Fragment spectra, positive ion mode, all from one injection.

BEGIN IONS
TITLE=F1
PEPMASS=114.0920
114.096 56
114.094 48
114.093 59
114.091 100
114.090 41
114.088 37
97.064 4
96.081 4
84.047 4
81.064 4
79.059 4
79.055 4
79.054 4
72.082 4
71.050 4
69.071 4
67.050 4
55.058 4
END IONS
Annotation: C6H12NO+; most likely C6H11NO as [M+H]+. No structure assigned. Retention time: 0.1 min.

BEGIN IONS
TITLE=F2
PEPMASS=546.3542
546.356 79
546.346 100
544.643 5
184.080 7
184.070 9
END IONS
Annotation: Composition C28H53NO7P+; not identified further. Retention time: 2.5 min.

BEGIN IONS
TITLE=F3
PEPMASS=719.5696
719.575 57 C39H80N2O7P+ (precursor)
719.567 100 C39H80N2O7P+ (precursor)
719.560 78
569.921 8
465.338 8 C24H50O6P+
184.066 13
59.061 4 C2H7N2+
END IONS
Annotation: Ion formula probably C39H80N2O7P+. A better scan would help confirm this. Estimated probability 0.72. Retention time: 7.0 min.

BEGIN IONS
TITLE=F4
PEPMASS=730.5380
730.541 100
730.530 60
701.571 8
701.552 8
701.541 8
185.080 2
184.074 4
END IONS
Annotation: Ion formula probably C40H77NO8P+. Retention time: 7.7 min.

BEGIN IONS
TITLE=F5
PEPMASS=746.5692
746.564 100 C41H81NO8P+ (precursor)
686.537 8
605.555 12 C39H73O4+ loss of C2H8NO4P
605.538 16
605.531 8
184.066 4
END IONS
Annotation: Ion formula probably C41H81NO8P+. Estimated probability 0.63. Retention time: 13.2 min.

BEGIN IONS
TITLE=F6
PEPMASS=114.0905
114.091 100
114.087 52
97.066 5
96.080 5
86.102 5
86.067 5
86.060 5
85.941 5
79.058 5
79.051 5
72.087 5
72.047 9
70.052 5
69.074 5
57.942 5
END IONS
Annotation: C6H12NO+; most likely C6H11NO as [M+H]+. No structure assigned. Retention time: 17.7 min.

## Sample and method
Organism or sample type: Homo sapiens
Preparation in this study: Plasma lipid extraction; UPLC (ACQUITY H-Class) coupled to TripleTOF 5600 mass spectrometer.
Material: plasma
Title: Comparable plasma lipid changes in patients with high-grade cervical intraepithelial neoplasia and patients with cervical cancer
MassIVE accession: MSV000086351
